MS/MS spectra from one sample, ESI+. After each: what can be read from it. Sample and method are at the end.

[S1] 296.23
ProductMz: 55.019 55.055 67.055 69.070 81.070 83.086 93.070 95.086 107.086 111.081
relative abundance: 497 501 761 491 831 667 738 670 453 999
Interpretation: The ion is C18H31O3+. What was isolated is the M+1 isotope of that ion. Retention 348 s.

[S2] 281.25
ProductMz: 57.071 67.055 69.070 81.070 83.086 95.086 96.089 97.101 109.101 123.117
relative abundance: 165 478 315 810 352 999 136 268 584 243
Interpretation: Small ions: 81.070 C6H9+, 69.070 C5H9+, 67.055 C5H7+, 57.071 C4H9+. No confident formula. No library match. Retention 348 s.

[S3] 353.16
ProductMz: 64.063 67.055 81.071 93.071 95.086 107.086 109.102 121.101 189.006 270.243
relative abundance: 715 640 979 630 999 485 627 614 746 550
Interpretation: Small ions: 121.101 C9H13+, 109.102 C8H13+, 107.086 C8H11+, 95.086 C7H11+, 93.071 C7H9+, 81.071 C6H9+. No confident formula. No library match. Retention 343 s.

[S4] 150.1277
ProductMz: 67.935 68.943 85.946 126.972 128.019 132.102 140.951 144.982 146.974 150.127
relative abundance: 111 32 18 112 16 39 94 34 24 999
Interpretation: No confident formula. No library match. Retention 357 s.

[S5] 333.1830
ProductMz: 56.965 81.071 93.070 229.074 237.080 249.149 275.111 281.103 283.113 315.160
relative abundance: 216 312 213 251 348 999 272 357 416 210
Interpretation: Small ions: 93.070 C7H9+, 81.071 C6H9+. No confident formula. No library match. Retention 351 s.

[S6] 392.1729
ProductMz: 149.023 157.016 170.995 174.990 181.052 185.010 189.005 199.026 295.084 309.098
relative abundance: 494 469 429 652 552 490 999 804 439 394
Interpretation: Likely metal adduct ion. Retention 358 s.

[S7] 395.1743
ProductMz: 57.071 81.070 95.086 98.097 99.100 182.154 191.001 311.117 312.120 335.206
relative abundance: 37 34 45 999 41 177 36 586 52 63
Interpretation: Small ions: 98.097 C6H12N+. No confident formula. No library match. Retention 355 s.

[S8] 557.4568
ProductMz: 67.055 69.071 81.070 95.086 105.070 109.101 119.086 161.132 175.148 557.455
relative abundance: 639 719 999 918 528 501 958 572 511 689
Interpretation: Small ions: 161.132 C12H17+, 119.086 C9H11+, 109.101 C8H13+, 105.070 C8H9+, 95.086 C7H11+, 81.070 C6H9+. No confident formula. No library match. Retention 345 s.

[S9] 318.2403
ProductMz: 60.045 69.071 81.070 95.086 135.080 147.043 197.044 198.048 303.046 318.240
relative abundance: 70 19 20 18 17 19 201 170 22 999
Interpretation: Small ions: 95.086 C7H11+, 81.070 C6H9+, 60.045 C2H6NO+. No confident formula. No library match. Retention 347 s.

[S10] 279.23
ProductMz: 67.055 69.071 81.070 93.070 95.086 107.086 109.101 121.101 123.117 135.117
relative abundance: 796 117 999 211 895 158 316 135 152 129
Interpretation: Small ions: 135.117 C10H15+, 123.117 C9H15+, 121.101 C9H13+, 69.071 C5H9+, 67.055 C5H7+. No confident formula. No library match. Retention 351 s.

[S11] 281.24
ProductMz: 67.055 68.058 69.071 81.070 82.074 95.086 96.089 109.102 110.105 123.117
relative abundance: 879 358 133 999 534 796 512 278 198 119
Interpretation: Small ions: 81.070 C6H9+, 69.071 C5H9+, 67.055 C5H7+. No confident formula. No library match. Retention 345 s.

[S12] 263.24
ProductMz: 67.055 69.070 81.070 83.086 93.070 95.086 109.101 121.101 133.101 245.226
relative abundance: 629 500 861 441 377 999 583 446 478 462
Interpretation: No confident formula. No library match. Retention 343 s.

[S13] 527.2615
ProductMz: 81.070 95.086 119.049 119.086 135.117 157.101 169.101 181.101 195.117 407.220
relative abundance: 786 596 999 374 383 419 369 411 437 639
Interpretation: Small ions: 169.101 C13H13+, 157.101 C12H13+, 135.117 C10H15+, 119.086 C9H11+, 95.086 C7H11+, 81.070 C6H9+. No confident formula. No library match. Retention 354 s.

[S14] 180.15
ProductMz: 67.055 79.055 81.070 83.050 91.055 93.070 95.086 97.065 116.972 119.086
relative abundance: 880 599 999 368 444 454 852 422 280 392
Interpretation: Small ions: 119.086 C9H11+, 95.086 C7H11+, 93.070 C7H9+, 91.055 C7H7+, 81.070 C6H9+, 79.055 C6H7+, 67.055 C5H7+. No confident formula. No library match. Retention 353 s.

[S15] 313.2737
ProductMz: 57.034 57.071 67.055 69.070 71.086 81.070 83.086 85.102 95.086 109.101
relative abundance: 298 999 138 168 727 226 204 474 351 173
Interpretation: Small ions: 109.101 C8H13+, 95.086 C7H11+, 85.102 C6H13+, 83.086 C6H11+, 81.070 C6H9+, 71.086 C5H11+, 69.070 C5H9+, 67.055 C5H7+. No confident formula. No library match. Retention 359 s.

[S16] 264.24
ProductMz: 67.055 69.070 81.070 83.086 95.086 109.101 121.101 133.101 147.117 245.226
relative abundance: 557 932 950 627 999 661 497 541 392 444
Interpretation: A weak lead: FA 18:2, C18H32O2, [M+H-H2O]+. What was isolated is the M+1 isotope of that ion. Retention 349 s.

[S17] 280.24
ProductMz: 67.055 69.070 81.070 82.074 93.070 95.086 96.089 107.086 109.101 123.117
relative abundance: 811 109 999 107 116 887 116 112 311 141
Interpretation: Small ions: 123.117 C9H15+, 109.101 C8H13+, 107.086 C8H11+, 95.086 C7H11+, 93.070 C7H9+, 81.070 C6H9+, 69.070 C5H9+, 67.055 C5H7+. No confident formula. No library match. Retention 352 s.

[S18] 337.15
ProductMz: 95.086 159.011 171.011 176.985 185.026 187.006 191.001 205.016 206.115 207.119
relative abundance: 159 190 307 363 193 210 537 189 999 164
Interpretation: Small ions: 95.086 C7H11+. No confident formula. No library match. Retention 346 s.

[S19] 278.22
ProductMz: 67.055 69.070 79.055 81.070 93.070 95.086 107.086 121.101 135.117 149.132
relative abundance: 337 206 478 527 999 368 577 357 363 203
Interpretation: The ion is C18H29O2+. What was isolated is the M+1 isotope of that ion. Retention 354 s.

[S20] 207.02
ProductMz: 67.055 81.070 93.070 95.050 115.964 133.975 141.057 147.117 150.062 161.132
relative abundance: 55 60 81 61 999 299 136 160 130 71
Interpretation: Small ions: 95.050 C6H7O+. No confident formula. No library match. Retention 358 s.

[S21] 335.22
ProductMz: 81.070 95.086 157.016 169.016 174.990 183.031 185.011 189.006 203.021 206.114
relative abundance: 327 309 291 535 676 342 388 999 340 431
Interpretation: Small ions: 95.086 C7H11+, 81.070 C6H9+. No confident formula. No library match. Retention 347 s.

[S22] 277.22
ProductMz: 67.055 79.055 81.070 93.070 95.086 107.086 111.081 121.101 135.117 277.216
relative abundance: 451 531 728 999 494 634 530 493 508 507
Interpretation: Small ions: 67.055 C5H7+. No confident formula. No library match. Retention 349 s.

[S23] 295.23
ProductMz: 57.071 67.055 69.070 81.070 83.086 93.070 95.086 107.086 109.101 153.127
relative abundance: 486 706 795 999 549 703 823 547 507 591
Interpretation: Small ions: 95.086 C7H11+, 93.070 C7H9+, 83.086 C6H11+, 81.070 C6H9+, 69.070 C5H9+, 67.055 C5H7+. No confident formula. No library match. Retention 346 s.

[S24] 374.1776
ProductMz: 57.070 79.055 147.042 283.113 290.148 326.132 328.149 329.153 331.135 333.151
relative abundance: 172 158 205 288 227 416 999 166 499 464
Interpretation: Small ions: 79.055 C6H7+, 57.070 C4H9+. No confident formula. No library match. Retention 344 s.

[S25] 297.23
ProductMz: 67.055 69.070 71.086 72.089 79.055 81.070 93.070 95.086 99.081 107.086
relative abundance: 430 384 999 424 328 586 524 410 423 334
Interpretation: Small ions: 107.086 C8H11+, 95.086 C7H11+, 93.070 C7H9+, 81.070 C6H9+, 79.055 C6H7+, 71.086 C5H11+, 69.070 C5H9+, 67.055 C5H7+. No confident formula. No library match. Retention 355 s.

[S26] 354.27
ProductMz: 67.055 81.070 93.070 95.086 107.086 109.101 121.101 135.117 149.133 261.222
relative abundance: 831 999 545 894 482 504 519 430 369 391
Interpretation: Small ions: 149.133 C11H17+, 135.117 C10H15+, 121.101 C9H13+, 109.101 C8H13+, 107.086 C8H11+, 95.086 C7H11+, 93.070 C7H9+, 81.070 C6H9+, 67.055 C5H7+. No confident formula. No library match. Retention 344 s.

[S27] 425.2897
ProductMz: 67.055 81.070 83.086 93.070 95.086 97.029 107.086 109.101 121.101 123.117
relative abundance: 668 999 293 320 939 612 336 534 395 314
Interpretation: Small ions: 123.117 C9H15+, 121.101 C9H13+, 109.101 C8H13+, 107.086 C8H11+, 97.029 C5H5O2+, 95.086 C7H11+, 93.070 C7H9+, 83.086 C6H11+, 81.070 C6H9+, 67.055 C5H7+. No confident formula. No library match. Retention 357 s.

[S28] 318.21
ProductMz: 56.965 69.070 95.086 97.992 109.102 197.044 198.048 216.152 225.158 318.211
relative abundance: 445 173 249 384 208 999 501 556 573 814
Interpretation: Small ions: 109.102 C8H13+, 95.086 C7H11+, 69.070 C5H9+. No confident formula. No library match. Retention 350 s.

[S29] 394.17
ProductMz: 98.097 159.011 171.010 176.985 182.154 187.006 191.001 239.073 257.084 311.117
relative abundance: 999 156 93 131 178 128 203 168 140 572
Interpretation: Small ions: 98.097 C6H12N+. No confident formula. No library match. Retention 353 s.

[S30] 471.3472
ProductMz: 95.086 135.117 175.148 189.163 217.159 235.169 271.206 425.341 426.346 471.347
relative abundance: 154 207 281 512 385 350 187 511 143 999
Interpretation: Small ions: 135.117 C10H15+, 95.086 C7H11+. No confident formula. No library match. Retention 347 s.

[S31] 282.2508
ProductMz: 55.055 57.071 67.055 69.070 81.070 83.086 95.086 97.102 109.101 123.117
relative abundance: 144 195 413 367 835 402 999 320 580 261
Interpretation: Small ions: 81.070 C6H9+, 69.070 C5H9+, 67.055 C5H7+. No confident formula. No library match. Retention 349 s.

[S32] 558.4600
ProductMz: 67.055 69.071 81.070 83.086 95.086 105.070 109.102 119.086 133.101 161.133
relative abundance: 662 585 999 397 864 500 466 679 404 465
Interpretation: The ion is C36H61O4+. What was isolated is the M+1 isotope of that ion. Retention 343 s.

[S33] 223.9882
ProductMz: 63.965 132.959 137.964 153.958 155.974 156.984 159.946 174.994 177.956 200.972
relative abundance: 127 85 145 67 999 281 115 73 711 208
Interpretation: Likely inorganic or metal-containing ion. Retention 357 s.

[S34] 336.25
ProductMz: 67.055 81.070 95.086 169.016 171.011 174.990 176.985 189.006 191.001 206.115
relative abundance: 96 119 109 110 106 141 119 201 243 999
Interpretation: Small ions: 95.086 C7H11+, 81.070 C6H9+, 67.055 C5H7+. No confident formula. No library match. Retention 345 s.

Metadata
Species: Euphorbiaceae
Acquired on: Q-Exactive Plus
Preparation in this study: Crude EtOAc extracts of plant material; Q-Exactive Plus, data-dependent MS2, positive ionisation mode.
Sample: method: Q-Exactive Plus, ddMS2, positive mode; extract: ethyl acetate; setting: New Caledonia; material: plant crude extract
Title: New Caledonian Euphorbiaceae part1
